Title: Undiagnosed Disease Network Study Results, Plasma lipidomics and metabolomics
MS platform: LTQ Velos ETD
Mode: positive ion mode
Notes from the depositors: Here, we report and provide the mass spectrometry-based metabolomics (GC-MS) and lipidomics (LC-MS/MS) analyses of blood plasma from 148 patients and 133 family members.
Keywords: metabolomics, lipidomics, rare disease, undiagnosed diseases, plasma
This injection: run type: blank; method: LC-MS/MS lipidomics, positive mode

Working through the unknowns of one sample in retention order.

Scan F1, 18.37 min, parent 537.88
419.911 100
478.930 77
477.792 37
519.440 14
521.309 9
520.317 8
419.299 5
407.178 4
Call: Likely inorganic or metal-containing ion. A better scan would help confirm this. Confidence 0.78.

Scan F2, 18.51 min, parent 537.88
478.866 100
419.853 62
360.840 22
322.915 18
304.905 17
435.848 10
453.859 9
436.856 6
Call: Likely inorganic or metal-containing ion. Confidence 0.80.

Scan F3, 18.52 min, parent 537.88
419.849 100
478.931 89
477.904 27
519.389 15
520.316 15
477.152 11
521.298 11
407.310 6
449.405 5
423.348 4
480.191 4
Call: Likely inorganic or metal-containing ion. A better scan would help confirm this. Confidence 0.78.

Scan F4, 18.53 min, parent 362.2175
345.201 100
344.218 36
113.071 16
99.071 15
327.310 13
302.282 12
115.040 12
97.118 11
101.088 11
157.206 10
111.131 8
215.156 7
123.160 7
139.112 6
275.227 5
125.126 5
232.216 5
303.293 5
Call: Low-mass fragments fit 139.112 C9H15O+, 113.071 C5H9N2O+. Formula: undetermined. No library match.

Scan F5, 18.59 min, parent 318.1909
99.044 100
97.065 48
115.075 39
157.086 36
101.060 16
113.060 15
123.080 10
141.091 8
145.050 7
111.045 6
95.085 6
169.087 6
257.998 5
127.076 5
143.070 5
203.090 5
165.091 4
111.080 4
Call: Low-mass fragments fit 157.086 C8H13O3+, 145.050 C6H9O4+, 141.091 C8H13O2+, 123.080 C8H11O+, 115.075 C6H11O2+, 113.060 C6H9O2+, 111.045 C6H7O2+, 101.060 C5H9O2+, 99.044 C5H7O2+, 97.065 C6H9O+, 95.085 C7H11+. Formula: undetermined. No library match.

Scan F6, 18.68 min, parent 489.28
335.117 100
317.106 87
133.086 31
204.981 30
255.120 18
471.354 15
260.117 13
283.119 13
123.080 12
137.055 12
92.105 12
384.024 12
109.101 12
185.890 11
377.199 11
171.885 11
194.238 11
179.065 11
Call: Low-mass fragments fit 133.086 C6H13O3+, 109.101 C8H13+. Often a marker: 133.086 (polyethylene glycol unit); isomers are possible. Formula: undetermined. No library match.

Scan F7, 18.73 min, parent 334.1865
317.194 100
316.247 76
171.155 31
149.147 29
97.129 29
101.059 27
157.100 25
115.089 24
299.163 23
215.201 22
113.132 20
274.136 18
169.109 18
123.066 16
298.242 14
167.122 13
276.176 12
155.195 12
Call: Low-mass fragments fit 169.109 C7H13N4O+, 123.066 C5H7N4+, 101.059 C5H9O2+. Formula: undetermined. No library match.

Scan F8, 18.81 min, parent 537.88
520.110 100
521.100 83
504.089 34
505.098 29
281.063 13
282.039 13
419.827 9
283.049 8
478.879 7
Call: Likely inorganic or metal-containing ion. A better scan would help confirm this. Confidence 0.58.

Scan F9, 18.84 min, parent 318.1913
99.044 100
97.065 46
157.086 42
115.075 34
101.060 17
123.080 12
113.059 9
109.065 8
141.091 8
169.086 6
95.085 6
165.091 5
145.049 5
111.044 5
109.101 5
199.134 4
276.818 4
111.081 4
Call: Low-mass fragments fit 169.086 C9H13O3+, 157.086 C8H13O3+, 145.049 C6H9O4+, 141.091 C8H13O2+, 123.080 C8H11O+, 115.075 C6H11O2+, 113.059 C6H9O2+, 109.065 C7H9O+, 101.060 C5H9O2+, 99.044 C5H7O2+, 97.065 C6H9O+, 95.085 C7H11+. Formula: undetermined. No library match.

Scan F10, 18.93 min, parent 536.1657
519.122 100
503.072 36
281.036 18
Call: Likely siloxane background ion. A better scan would help confirm this. Confidence 0.93.

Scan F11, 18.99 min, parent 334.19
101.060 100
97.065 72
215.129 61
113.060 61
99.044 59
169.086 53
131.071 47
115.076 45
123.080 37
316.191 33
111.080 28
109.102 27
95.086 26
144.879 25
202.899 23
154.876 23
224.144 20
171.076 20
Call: Low-mass fragments fit 171.076 C7H11N2O3+, 169.086 C9H13O3+, 131.071 C6H11O3+, 123.080 C8H11O+, 115.076 C6H11O2+, 113.060 C6H9O2+, 111.080 C7H11O+, 101.060 C5H9O2+, 99.044 C5H7O2+, 97.065 C6H9O+, 95.086 C7H11+. Formula: undetermined. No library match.

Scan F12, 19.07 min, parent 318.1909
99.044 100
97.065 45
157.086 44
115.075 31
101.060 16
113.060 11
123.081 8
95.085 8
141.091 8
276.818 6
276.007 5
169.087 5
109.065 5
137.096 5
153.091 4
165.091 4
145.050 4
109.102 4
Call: Low-mass fragments fit 157.086 C8H13O3+, 141.091 C8H13O2+, 123.081 C8H11O+, 115.075 C6H11O2+, 113.060 C6H9O2+, 101.060 C5H9O2+, 99.044 C5H7O2+, 97.065 C6H9O+, 95.085 C7H11+. Formula: undetermined. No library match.

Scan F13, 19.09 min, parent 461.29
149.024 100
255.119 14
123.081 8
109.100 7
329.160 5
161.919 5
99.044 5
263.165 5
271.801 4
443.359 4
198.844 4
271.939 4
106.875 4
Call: Low-mass fragments fit 123.081 C8H11O+. Formula: undetermined. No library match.

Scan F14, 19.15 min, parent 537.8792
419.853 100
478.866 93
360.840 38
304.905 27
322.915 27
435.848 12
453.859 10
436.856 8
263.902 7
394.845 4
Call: Likely inorganic or metal-containing ion. Confidence 0.80.

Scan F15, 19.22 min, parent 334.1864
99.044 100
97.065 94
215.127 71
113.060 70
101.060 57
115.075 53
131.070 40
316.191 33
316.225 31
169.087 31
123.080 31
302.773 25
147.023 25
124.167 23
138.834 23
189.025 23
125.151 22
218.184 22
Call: Low-mass fragments fit 131.070 C6H11O3+, 123.080 C8H11O+, 115.075 C6H11O2+, 113.060 C6H9O2+, 101.060 C5H9O2+, 99.044 C5H7O2+, 97.065 C6H9O+. Formula: undetermined. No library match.

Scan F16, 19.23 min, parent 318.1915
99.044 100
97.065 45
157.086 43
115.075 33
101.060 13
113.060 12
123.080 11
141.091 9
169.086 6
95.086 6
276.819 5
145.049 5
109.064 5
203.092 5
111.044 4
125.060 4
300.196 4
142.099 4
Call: Low-mass fragments fit 169.086 C9H13O3+, 157.086 C8H13O3+, 141.091 C8H13O2+, 123.080 C8H11O+, 115.075 C6H11O2+, 113.060 C6H9O2+, 101.060 C5H9O2+, 99.044 C5H7O2+, 97.065 C6H9O+, 95.086 C7H11+. Formula: undetermined. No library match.

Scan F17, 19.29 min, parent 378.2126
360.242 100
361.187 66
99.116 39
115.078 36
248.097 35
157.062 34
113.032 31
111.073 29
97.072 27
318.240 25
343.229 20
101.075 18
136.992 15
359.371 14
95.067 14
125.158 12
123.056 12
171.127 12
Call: Low-mass fragments fit 123.056 C6H7N2O+. Formula: undetermined. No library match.

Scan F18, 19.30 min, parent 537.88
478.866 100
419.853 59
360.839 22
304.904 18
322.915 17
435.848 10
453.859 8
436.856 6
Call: Likely inorganic or metal-containing ion. Confidence 0.80.

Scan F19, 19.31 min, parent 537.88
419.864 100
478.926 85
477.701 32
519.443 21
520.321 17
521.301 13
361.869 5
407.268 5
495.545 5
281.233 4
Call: Likely inorganic or metal-containing ion. A better scan would help confirm this. Confidence 0.78.

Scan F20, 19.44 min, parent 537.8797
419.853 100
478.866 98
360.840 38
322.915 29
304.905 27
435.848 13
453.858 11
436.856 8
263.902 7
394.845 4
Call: Likely inorganic or metal-containing ion. Confidence 0.80.

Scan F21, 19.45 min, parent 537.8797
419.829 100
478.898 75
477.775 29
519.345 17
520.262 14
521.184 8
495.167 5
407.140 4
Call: Likely inorganic or metal-containing ion. A better scan would help confirm this. Confidence 0.78.

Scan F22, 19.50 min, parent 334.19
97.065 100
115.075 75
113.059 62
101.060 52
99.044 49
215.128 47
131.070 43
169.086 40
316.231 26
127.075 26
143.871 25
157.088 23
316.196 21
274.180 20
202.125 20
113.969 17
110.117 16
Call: Low-mass fragments fit 169.086 C9H13O3+, 131.070 C6H11O3+, 101.060 C5H9O2+, 99.044 C5H7O2+, 97.065 C6H9O+. Formula: undetermined. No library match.

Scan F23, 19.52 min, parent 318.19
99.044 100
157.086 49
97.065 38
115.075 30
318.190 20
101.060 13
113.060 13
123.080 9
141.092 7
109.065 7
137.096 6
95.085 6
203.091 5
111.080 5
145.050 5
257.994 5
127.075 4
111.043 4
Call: Low-mass fragments fit 157.086 C8H13O3+, 137.096 C9H13O+, 123.080 C8H11O+, 115.075 C6H11O2+, 113.060 C6H9O2+, 109.065 C7H9O+, 101.060 C5H9O2+, 99.044 C5H7O2+, 97.065 C6H9O+, 95.085 C7H11+. Formula: undetermined. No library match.

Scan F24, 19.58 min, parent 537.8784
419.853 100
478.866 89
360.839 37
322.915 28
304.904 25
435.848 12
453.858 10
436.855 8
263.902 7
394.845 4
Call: Likely inorganic or metal-containing ion. Confidence 0.80.

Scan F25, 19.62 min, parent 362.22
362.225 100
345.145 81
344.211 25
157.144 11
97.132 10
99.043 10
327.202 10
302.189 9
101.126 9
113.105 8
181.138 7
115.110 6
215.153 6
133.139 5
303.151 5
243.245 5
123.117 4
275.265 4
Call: Low-mass fragments fit 123.117 C9H15+. Formula: undetermined. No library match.
